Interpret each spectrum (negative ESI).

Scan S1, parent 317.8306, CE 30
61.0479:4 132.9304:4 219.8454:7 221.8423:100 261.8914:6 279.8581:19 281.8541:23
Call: Reads as inorganic or metal-containing ion. tR 4.4 min.

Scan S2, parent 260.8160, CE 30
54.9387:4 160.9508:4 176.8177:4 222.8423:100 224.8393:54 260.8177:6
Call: Reads as inorganic or metal-containing ion. tR 4.5 min.

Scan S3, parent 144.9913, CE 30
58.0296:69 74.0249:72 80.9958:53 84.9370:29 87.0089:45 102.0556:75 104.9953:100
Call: Tentative composition C3HF4O2-. Some main peaks are unassigned, so the spectrum may be mixed. tR 4.0 min.

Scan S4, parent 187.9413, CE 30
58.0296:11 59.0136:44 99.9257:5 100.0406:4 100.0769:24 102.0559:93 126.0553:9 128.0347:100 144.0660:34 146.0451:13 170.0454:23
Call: Reads as inorganic or metal-containing ion. A better scan would help confirm this. The spectrum may be mixed. tR 4.7 min.

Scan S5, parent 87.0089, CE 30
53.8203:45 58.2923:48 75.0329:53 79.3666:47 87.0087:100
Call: Tentative composition C3H3O3-. A better scan would help confirm this. Some main peaks are unassigned, so the spectrum may be mixed. tR 3.9 min.

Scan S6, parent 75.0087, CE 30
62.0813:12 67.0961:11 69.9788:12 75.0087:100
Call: Composition C2H3O3-; not identified further. tR 3.7 min.

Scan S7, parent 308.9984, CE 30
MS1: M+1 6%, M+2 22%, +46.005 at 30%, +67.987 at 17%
64.8970:23 104.9550:21 111.0054:24 139.0182:27 183.8148:26 200.9949:29[C4H3F5NaO2-] 204.9888:100 224.9962:41[C6H3F5NaO2- (loss of CH2F2O2)] 248.9990:32 268.9859:25 272.9016:82 288.9918:26[C7H4F6NaO4- (loss of HF)] 308.9942:73[C7H5F7NaO4- (precursor)]
Call: Tentative composition C7H5F7NaO4-. Another ion of the same compound would help confirm this. tR 4.1 min.

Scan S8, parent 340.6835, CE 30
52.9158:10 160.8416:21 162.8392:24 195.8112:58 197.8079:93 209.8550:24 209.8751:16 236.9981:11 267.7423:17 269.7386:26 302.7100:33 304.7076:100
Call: Reads as inorganic or metal-containing ion. tR 4.4 min.

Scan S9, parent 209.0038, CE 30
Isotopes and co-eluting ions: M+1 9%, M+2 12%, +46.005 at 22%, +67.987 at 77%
53.9092:17 92.9956:100[C3F3-] 117.9177:17 125.0014:50[C4HF4- (loss of CH2F2O2)] 138.1634:21 140.9962:22[C4HF4O- (loss of CH2F2O)] 142.9921:45[C4F5- (loss of CH3FO2)] 145.0079:62[C4H2F5- (loss of CHFO2)] 167.0655:43 168.9913:18 169.0084:24 180.9907:28 188.9975:53[C5H2F5O2- (loss of HF)] 209.0054:55[C5H3F6O2- (precursor)]
Call: Tentative composition C5H3F6O2-. tR 4.0 min.

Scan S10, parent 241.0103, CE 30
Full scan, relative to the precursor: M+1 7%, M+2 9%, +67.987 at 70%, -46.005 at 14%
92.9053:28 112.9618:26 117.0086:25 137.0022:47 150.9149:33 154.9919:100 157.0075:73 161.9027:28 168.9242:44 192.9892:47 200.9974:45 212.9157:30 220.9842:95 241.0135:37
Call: Tentative composition C6H4F7O2-. tR 3.9 min.

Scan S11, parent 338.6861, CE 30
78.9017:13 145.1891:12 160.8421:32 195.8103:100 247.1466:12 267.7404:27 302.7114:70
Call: Reads as inorganic or metal-containing ion. tR 4.4 min.

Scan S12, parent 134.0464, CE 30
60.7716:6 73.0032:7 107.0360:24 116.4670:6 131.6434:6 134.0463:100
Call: Composition C5H4N5-; not identified further. A better scan would help confirm this. tR 5.4 min.

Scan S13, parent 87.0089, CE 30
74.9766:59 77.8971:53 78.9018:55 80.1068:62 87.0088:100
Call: Tentative composition C3H3O3-. Some main peaks are unassigned, so the spectrum may be mixed. tR 3.7 min.

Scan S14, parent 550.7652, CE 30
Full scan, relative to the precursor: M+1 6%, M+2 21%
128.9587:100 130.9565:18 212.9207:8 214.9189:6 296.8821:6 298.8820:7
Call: Reads as inorganic or metal-containing ion. tR 5.4 min.

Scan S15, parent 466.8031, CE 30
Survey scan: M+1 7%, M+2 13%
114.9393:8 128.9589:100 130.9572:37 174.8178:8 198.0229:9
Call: Reads as inorganic or metal-containing ion. tR 5.4 min.

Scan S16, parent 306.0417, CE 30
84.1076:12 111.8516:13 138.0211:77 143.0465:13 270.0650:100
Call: Neutral losses: HCl to 270.0650. Tentative formulas, best first: C11H14Cl2N3O3- 0.09. tR 4.3 min.

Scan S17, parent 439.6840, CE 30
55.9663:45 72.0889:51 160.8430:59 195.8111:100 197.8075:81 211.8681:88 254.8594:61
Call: Reads as inorganic or metal-containing ion. tR 4.6 min.

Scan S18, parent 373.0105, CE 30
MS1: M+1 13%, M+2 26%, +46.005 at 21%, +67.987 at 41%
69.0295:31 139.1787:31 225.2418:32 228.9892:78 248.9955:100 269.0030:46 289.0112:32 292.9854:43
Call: Reads as metal adduct ion. tR 3.9 min.

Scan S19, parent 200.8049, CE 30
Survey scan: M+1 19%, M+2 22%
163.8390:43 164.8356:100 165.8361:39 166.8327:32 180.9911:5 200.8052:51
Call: Reads as inorganic or metal-containing ion. tR 4.3 min.

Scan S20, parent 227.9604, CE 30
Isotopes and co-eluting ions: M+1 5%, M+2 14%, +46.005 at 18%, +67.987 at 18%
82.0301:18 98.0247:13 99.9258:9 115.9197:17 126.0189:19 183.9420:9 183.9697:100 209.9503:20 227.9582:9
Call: Reads as inorganic or metal-containing ion. tR 5.1 min.

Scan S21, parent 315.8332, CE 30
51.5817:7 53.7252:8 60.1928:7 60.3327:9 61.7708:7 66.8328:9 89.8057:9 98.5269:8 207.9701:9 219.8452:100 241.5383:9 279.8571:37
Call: Reads as inorganic or metal-containing ion. A better scan would help confirm this. tR 4.3 min.

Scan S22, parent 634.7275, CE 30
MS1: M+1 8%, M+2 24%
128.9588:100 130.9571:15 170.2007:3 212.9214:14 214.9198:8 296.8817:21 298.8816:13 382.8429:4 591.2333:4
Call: Reads as inorganic or metal-containing ion. tR 5.4 min.

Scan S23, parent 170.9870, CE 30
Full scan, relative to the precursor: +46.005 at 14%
92.9958:79[C3F3- (loss of C2F2O)] 96.9598:36 99.9256:21 102.9995:14 104.9953:98[C4F3- (loss of CF2O)] 120.9896:42[C4F3O- (loss of CF2)] 126.8801:19 130.9937:26 134.1155:11 142.9916:100[C4F5- (loss of CO)] 151.0003:34 170.9866:58[C5F5O- (precursor)]
Call: Tentative composition C5F5O-. tR 4.0 min.
Candidates for C5HF5O [M-H]-, with the chance of each: 0.07 3,4,4,5,5-pentafluorocyclopent-2-en-1-one, O=C1C=C(F)C(F)(F)C1(F)F | 0.04 2,3,4,5,6-pentafluoro-2H-pyran, FC1=C(F)C(F)=C(F)C(F)O1 | 0.04 O=C1C(F)=CC(F)(F)C1(F)F (in silico) | 0.85 something else

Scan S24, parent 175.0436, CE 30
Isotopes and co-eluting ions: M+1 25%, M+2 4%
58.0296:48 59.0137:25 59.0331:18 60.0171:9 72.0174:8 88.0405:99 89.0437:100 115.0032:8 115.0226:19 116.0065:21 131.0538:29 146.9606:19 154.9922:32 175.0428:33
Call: Neutral losses: CO2 to 131.0538, C2H4O2 to 115.0226, C3H2O3 to 89.0437. tR 4.9 min.

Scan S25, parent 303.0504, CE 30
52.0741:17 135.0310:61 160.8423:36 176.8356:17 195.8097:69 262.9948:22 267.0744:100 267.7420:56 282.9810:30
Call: [M+Cl]- of C10H12N4O5; best candidate, uncertain: Inosine, O=c1nc[nH]c2c1ncn2C1OC(CO)C(O)C1O. tR 4.3 min.

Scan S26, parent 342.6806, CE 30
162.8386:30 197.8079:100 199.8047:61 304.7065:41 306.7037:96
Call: Reads as inorganic or metal-containing ion. tR 4.5 min.

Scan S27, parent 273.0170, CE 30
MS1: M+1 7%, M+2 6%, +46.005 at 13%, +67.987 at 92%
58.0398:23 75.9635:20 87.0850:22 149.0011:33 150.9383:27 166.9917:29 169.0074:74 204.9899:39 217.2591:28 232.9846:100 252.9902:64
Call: Tentative formulas, best first: C9H9N2O6S- 0.21. tR 4.0 min.

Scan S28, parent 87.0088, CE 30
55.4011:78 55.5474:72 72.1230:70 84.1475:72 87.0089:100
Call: Tentative composition C3H3O3-. A better scan would help confirm this. Some main peaks are unassigned, so the spectrum may be mixed. tR 4.0 min.

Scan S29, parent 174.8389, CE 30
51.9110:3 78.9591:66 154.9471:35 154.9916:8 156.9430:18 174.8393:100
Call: Reads as inorganic or metal-containing ion. tR 4.4 min.

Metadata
Acquired on: Thermo Q Exactive HF hybrid Orbitrap
Run type: pooled QC
Sample metadata: material: HEK cells; chromatography: HILIC; XBridge BEH Amide (100 x 2.1mm,2.5um)
Project: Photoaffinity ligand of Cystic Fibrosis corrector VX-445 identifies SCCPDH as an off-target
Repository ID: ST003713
